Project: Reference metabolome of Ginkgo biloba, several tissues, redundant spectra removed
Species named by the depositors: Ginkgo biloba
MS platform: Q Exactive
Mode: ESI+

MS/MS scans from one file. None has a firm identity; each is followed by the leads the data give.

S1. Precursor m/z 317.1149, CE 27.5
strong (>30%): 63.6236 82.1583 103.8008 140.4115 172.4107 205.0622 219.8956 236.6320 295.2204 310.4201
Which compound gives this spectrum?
Ion formula probably C19H18NaO3+. Much of the strong signal is not assigned to this ion.

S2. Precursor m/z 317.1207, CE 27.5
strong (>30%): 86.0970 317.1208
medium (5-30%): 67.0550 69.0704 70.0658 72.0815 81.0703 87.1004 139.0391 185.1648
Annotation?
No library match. No confident formula. Fragments with one fitting formula: 139.0391 C7H7O3+, 86.0970 C5H12N+, 81.0703 C6H9+, 69.0704 C5H9+.

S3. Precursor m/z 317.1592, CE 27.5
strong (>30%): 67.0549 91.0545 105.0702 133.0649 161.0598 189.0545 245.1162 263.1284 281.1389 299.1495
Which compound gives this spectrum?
Likely formula C15H24O7 ([M+H]+, ion C15H25O7+). Confidence 0.88.
Peak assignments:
  299.1495: C15H23O6+ (H2O lost)
  281.1389: C15H21O5+ (2 H2O lost)
  263.1284: C15H19O4+ (3 H2O lost)
  161.0598: C10H9O2+
  133.0649: C9H9O+
  105.0702: C8H9+
  91.0545: C7H7+
  67.0549: C5H7+

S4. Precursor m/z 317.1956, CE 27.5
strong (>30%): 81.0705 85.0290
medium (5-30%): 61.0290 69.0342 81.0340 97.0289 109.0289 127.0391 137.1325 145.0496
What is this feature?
Likely formula C16H28O6 ([M+H]+, ion C16H29O6+). Confidence 0.88.
Peak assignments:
  145.0496: C6H9O4+
  137.1325: C10H17+
  127.0391: C6H7O3+
  109.0289: C6H5O2+
  97.0289: C5H5O2+
  85.0290: C4H5O2+
  81.0705: C6H9+
  81.0340: C5H5O+
  69.0342: C4H5O+
  61.0290: C2H5O2+

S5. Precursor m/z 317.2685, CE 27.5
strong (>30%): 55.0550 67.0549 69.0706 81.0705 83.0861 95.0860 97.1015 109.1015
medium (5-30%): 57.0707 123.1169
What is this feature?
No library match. No confident formula. Fragments with one fitting formula: 109.1015 C8H13+, 97.1015 C7H13+, 95.0860 C7H11+, 83.0861 C6H11+, 81.0705 C6H9+.

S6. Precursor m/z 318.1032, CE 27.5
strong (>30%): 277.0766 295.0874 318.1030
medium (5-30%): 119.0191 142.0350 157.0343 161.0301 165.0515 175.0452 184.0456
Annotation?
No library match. No confident formula.

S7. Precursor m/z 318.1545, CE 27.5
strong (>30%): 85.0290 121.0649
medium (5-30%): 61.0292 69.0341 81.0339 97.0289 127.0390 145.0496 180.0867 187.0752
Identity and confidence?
[M+NH4]+ of C14H20O7; a weak lead is Salidroside, OCC1OC(OCCc2ccc(O)cc2)C(O)C(O)C1O or something close to it. Class: Organooxygen compounds. Confidence 0.67.
Peak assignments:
  187.0752: C12H11O2+
  180.0867: C6H14NO5+
  145.0496: C6H9O4+
  127.0390: C6H7O3+
  121.0649: C8H9O+
  97.0289: C5H5O2+
  85.0290: C4H5O2+
  81.0339: C5H5O+
  69.0341: C4H5O+
  61.0292: C2H5O2+
Possible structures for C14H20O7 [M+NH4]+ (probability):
  0.67 Salidroside, OCC1OC(OCCc2ccc(O)cc2)C(O)C(O)C1O
  0.09 OCCc1ccc(OC2OC(CO)C(O)C(O)C2O)cc1
  0.24 none of these

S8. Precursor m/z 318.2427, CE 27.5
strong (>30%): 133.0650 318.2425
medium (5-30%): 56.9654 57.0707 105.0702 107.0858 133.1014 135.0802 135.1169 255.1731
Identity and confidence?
Likely formula C20H31NO2 ([M+H]+, ion C20H32NO2+). Confidence 0.72.
Peak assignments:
  318.2425: precursor
  135.1169: C10H15+
  135.0802: C9H11O+
  133.1014: C10H13+
  133.0650: C9H9O+
  107.0858: C8H11+
  105.0702: C8H9+
  57.0707: C4H9+

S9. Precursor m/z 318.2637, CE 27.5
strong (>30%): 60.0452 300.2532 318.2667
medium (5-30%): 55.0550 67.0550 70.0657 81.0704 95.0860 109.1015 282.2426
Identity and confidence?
Tentatively the lipid Cer 17:0;O3 (C17H35NO4, [M+H]+). Confidence 0.57.
Peak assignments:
  318.2667: precursor
  300.2532: C17H34NO3+ (H2O lost)
  282.2426: C17H32NO2+ (2 H2O lost)
  109.1015: C8H13+
  95.0860: C7H11+
  81.0704: C6H9+
  70.0657: C4H8N+
  67.0550: C5H7+
  60.0452: C2H6NO+
  55.0550: C4H7+

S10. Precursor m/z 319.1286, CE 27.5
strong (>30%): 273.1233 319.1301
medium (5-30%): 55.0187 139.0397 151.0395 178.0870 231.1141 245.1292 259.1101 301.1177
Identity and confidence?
Ion formula probably C16H19N2O5+. Confidence 0.87.
Peak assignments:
  319.1301: precursor
  301.1177: C16H17N2O4+ (H2O lost)
  273.1233: C15H17N2O3+ (CH2O2 lost)
  245.1292: C14H17N2O2+ (C2H2O3 lost)
  178.0870: C10H12NO2+
  151.0395: C8H7O3+
  139.0397: C7H7O3+
  55.0187: C3H3O+

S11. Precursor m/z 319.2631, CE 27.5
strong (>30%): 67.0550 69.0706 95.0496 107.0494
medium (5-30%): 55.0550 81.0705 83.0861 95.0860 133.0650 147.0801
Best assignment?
Ion formula probably C21H35O2+. This spectrum alone may not be enough to confirm it. Confidence 0.70.
Peak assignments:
  147.0801: C10H11O+
  133.0650: C9H9O+
  107.0494: C7H7O+
  95.0860: C7H11+
  95.0496: C6H7O+
  83.0861: C6H11+
  81.0705: C6H9+
  69.0706: C5H9+
  67.0550: C5H7+
  55.0550: C4H7+

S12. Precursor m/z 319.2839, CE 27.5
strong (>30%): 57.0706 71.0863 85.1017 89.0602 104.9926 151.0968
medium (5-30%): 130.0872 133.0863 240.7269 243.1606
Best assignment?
Likely Triethylene Glycol Monododecyl Ether, CCCCCCCCCCCCOCCOCCOCCO or a close isomer (C18H38O4, [M+H]+). Class: Organooxygen compounds. Confidence 0.74.
Peak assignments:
  151.0968: C6H15O4+
  85.1017: C6H13+
  71.0863: C5H11+
  57.0706: C4H9+
Possible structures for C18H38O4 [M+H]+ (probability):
  0.74 Triethylene Glycol Monododecyl Ether, CCCCCCCCCCCCOCCOCCOCCO
  0.26 none of these

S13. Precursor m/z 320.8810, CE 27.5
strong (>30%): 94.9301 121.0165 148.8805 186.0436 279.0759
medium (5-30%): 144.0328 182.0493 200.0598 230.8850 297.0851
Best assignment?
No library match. No confident formula.

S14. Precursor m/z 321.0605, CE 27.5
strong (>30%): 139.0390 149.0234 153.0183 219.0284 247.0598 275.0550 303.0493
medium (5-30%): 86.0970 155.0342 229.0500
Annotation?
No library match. No confident formula. Losses from the precursor: H2O to 303.0493, CH2O2 to 275.0550, C2H2O3 to 247.0598. Fragments with one fitting formula: 155.0342 C7H7O4+, 139.0390 C7H7O3+, 86.0970 C5H12N+.

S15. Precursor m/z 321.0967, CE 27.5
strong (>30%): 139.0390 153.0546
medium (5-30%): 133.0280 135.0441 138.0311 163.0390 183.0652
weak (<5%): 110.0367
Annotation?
[M+H]+ of C16H16O7, probably 4'-Methyl-epigallocatechin, COc1c(O)cc(C2Oc3cc(O)cc(O)c3CC2O)cc1O. Class: Flavonoids. Confidence 0.73.
Peak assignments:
  183.0652: C9H11O4+ from *C1Oc2cc(O)cc(O)c2CC1O
  163.0390: C9H7O3+
  153.0546: C8H9O3+
  139.0390: C7H7O3+ from *c1cc(O)c(OC)c(O)c1
  135.0441: C8H7O2+
  133.0280: C8H5O2+
Possible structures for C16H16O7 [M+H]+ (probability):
  0.73 4'-Methyl-epigallocatechin, COc1c(O)cc(C2Oc3cc(O)cc(O)c3CC2O)cc1O
  0.06 COc1cc(C2Oc3cc(O)cc(O)c3CC2O)cc(O)c1O
  0.21 none of these

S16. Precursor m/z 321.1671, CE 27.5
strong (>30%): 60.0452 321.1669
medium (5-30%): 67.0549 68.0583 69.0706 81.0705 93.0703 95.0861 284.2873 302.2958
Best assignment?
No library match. No confident formula. Fragments with one fitting formula: 95.0861 C7H11+, 93.0703 C7H9+.

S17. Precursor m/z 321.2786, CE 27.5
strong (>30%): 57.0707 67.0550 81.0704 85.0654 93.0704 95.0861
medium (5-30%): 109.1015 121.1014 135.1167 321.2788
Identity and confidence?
Likely formula C21H36O2 ([M+H]+, ion C21H37O2+). Confidence 0.72.
Peak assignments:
  321.2788: precursor
  135.1167: C10H15+
  121.1014: C9H13+
  109.1015: C8H13+
  95.0861: C7H11+
  93.0704: C7H9+
  85.0654: C5H9O+
  81.0704: C6H9+
  67.0550: C5H7+
  57.0707: C4H9+

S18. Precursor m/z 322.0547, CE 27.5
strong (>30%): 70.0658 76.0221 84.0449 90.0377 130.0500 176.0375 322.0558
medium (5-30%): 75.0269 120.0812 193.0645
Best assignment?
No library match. Tentative formulas, best first: C15H13FNO4S+, score 0.67. The first would be C15H12FNO4S as [M+H]+. If C15H13FNO4S+: peaks explained: 193.0645 C14H9O+, 130.0500 C5H8NO3+, 90.0377 C3H8NS+, 84.0449 C4H6NO+, 76.0221 C2H6NS+, 75.0269 C3H7S+, 70.0658 C4H8N+.

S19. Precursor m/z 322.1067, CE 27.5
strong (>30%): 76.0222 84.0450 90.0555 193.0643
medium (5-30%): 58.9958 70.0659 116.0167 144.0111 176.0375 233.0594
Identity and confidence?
[M+H]+ of C11H19N3O6S; a weak lead is COC(=O)CNC(=O)C(CS)NC(=O)CCC(N)C(=O)O or something close to it. Class: Carboxylic acids and derivatives. Confidence 0.62.
Peak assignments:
  233.0594: C8H13N2O4S+ (C3H7NO2 lost)
  193.0643: C6H13N2O3S+
  176.0375: C6H10NO3S+
  144.0111: C5H6NO2S+
  116.0167: C4H6NOS+
  90.0555: C3H8NO2+
  84.0450: C4H6NO+
  76.0222: C2H6NS+
  70.0659: C4H8N+
  58.9958: C2H3S+
Possible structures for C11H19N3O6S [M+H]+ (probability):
  0.62 COC(=O)CNC(=O)C(CS)NC(=O)CCC(N)C(=O)O
  0.38 none of these

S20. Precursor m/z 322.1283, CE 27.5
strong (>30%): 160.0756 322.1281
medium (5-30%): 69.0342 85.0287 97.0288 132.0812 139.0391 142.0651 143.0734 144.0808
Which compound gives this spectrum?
Likely formula C16H19NO6 ([M+H]+, ion C16H20NO6+). Confidence 0.85.
Peak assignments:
  322.1281: precursor
  160.0756: C10H10NO+
  144.0808: C10H10N+
  142.0651: C10H8N+
  139.0391: C7H7O3+
  132.0812: C9H10N+
  97.0288: C5H5O2+
  85.0287: C4H5O2+
  69.0342: C4H5O+

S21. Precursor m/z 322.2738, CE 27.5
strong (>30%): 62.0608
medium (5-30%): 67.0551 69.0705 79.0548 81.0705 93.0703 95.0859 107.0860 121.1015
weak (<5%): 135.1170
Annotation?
Tentatively the lipid NAE 18:3 (C20H35NO2, [M+H]+). Confidence 0.96.
Peak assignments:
  135.1170: C10H15+
  121.1015: C9H13+
  107.0860: C8H11+
  95.0859: C7H11+
  93.0703: C7H9+
  81.0705: C6H9+
  79.0548: C6H7+
  69.0705: C5H9+
  67.0551: C5H7+
  62.0608: C2H8NO+

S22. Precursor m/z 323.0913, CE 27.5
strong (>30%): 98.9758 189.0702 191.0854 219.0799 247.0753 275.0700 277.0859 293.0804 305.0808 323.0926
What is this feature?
Likely formula C19H14O5 ([M+H]+, ion C19H15O5+). Confidence 0.81.
Peak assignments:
  323.0926: precursor
  305.0808: C19H13O4+ (H2O lost)
  293.0804: C18H13O4+ (CH2O lost)
  277.0859: C18H13O3+ (CH2O2 lost)
  275.0700: C18H11O3+ (CH4O2 lost)
  247.0753: C17H11O2+ (C2H4O3 lost)
  219.0799: C16H11O+
  191.0854: C15H11+
  189.0702: C15H9+

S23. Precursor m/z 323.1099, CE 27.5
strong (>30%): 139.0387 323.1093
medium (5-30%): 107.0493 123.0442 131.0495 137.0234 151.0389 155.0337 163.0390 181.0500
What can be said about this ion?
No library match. Tentative formulas, best first: C14H20NaO7+, score 0.51. The first would be C14H20O7 as [M+Na]+. If C14H20NaO7+: peaks explained: 181.0500 C9H9O4+, 163.0390 C9H7O3+, 155.0337 C7H7O4+, 151.0389 C8H7O3+, 139.0387 C7H7O3+, 137.0234 C7H5O3+, 131.0495 C9H7O+, 123.0442 C7H7O2+, 107.0493 C7H7O+.

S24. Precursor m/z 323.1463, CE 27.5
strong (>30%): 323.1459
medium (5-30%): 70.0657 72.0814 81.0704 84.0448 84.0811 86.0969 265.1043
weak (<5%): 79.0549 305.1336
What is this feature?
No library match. No confident formula. Fragments with one fitting formula: 86.0969 C5H12N+, 84.0811 C5H10N+, 84.0448 C4H6NO+, 81.0704 C6H9+, 72.0814 C4H10N+, 70.0657 C4H8N+.

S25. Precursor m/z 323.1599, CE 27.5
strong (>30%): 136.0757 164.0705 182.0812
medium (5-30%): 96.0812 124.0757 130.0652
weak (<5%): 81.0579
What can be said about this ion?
Ion formula probably C16H23N2O5+. Confidence 0.51.
Peak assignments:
  182.0812: C9H12NO3+
  164.0705: C9H10NO2+
  136.0757: C8H10NO+
  130.0652: C9H8N+
  124.0757: C7H10NO+
  96.0812: C6H10N+

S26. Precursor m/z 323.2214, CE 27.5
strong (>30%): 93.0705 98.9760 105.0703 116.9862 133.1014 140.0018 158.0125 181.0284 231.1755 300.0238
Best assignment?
Ion formula probably C19H31O4+. Confidence 0.59.
Peak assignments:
  231.1755: C16H23O+ (C3H8O3 lost)
  133.1014: C10H13+
  105.0703: C8H9+
  93.0705: C7H9+

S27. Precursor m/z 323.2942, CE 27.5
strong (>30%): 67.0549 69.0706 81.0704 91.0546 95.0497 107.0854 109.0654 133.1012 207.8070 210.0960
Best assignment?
Ion formula probably C21H39O2+. Confidence 0.87.
Peak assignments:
  133.1012: C10H13+
  109.0654: C7H9O+
  107.0854: C8H11+
  95.0497: C6H7O+
  91.0546: C7H7+
  81.0704: C6H9+
  69.0706: C5H9+
  67.0549: C5H7+

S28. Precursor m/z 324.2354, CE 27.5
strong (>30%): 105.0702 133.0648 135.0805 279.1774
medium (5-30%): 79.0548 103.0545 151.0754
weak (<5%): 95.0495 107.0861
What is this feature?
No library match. Tentative formulas, best first: C19H34NOS+, score 0.64. The first would be C19H33NOS as [M+H]+. If C19H34NOS+: fragments: 279.1774 C17H27OS+, 135.0805 C9H11O+, 133.0648 C9H9O+, 107.0861 C8H11+, 105.0702 C8H9+, 103.0545 C8H7+, 95.0495 C6H7O+, 79.0548 C6H7+. Losses from the precursor: C2H7N to 279.1774.

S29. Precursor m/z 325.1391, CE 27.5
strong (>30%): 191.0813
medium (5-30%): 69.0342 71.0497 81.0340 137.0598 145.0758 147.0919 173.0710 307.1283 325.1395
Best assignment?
[M+H]+ of C15H20N2O6, probably Quinoxalinedione + 2Methyl +, Cc1cc2[nH]c(=O)c(=O)n(CC(O)C(O)C(O)CO)c2cc1C. Class: Diazanaphthalenes. Confidence 0.82.
Peak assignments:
  325.1395: precursor
  307.1283: C15H19N2O5+ (H2O lost)
  191.0813: C10H11N2O2+ from *n1c(=O)c(=O)[nH]c2cc(C)c(C)cc21
  173.0710: C10H9N2O+
  147.0919: C9H11N2+
  145.0758: C9H9N2+
  137.0598: C8H9O2+
  81.0340: C5H5O+
  71.0497: C4H7O+
  69.0342: C4H5O+
Possible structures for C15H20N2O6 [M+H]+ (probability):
  0.82 Quinoxalinedione + 2Methyl +, Cc1cc2[nH]c(=O)c(=O)n(CC(O)C(O)C(O)CO)c2cc1C
  0.18 none of these

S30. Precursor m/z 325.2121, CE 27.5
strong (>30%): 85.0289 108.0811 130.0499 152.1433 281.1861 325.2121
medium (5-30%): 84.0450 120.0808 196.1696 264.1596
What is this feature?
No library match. No confident formula. Losses from the precursor: C5H7NO3 to 196.1696. Fragments with one fitting formula: 152.1433 C10H18N+, 130.0499 C5H8NO3+, 120.0808 C8H10N+, 108.0811 C7H10N+, 85.0289 C4H5O2+, 84.0450 C4H6NO+.

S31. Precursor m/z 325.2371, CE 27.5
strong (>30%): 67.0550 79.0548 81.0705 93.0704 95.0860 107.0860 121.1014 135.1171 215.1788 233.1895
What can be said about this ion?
Likely the lipid MG 16:3 (C19H32O4, [M+H]+). Confidence 0.85.
Peak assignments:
  233.1895: C16H25O+ (C3H8O3 lost)
  215.1788: C16H23+
  135.1171: C10H15+
  121.1014: C9H13+
  107.0860: C8H11+
  95.0860: C7H11+
  93.0704: C7H9+
  81.0705: C6H9+
  79.0548: C6H7+
  67.0550: C5H7+

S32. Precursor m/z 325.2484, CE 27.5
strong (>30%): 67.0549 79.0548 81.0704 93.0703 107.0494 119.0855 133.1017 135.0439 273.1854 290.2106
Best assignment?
Ion formula probably C18H33N2O3+. Confidence 0.65.
Peak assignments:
  135.0439: C8H7O2+
  133.1017: C10H13+
  119.0855: C9H11+
  107.0494: C7H7O+
  93.0703: C7H9+
  81.0704: C6H9+
  79.0548: C6H7+
  67.0549: C5H7+

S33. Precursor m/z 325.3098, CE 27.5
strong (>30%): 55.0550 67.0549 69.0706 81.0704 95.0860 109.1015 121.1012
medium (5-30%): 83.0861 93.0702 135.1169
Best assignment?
Likely the lipid FA 21:1 (C21H40O2, [M+H]+). Confidence 0.79.
Peak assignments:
  135.1169: C10H15+
  121.1012: C9H13+
  109.1015: C8H13+
  95.0860: C7H11+
  93.0702: C7H9+
  83.0861: C6H11+
  81.0704: C6H9+
  69.0706: C5H9+
  67.0549: C5H7+
  55.0550: C4H7+

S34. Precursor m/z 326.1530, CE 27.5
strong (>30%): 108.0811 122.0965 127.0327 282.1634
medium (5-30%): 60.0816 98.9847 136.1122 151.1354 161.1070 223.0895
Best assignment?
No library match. Tentative formulas, best first: C15H24N3O3S+, score 0.48. Losses from the precursor: CO2 to 282.1634. Fragments with one fitting formula: 161.1070 C10H13N2+, 136.1122 C9H14N+, 122.0965 C8H12N+, 108.0811 C7H10N+.
